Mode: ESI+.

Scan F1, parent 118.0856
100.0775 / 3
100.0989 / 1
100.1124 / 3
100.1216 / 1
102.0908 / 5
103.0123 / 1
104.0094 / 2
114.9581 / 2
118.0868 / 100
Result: Ion formula probably C5H12NO2+. Elutes at 5.9 min.

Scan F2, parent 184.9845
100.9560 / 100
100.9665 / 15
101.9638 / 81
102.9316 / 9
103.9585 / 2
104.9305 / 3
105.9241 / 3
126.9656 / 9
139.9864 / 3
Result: Reads as inorganic or metal-containing ion. Elutes at 12.1 min.

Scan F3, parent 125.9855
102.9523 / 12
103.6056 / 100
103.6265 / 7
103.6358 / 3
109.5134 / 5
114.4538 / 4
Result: Reads as inorganic or metal-containing ion. A better scan would help confirm this. Elutes at 7.5 min.

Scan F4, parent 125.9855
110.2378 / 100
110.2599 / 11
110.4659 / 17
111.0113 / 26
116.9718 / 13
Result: Reads as inorganic or metal-containing ion. A better scan would help confirm this. Elutes at 8.8 min.

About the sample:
Species named by the depositors: Environmental
MS platform: Agilent 6545 LC/Q-TOF
Study design: Ex vivo communities derived from human microbiome samples were incubated with a range of drugs to study microbial drug metabolism. Runs cover drug incubations in several donor communities and in GAM medium with each drug.
Material: ex vivo human gut microbiome community
Data set: Drug metabolism by the human gut microbiome
MassIVE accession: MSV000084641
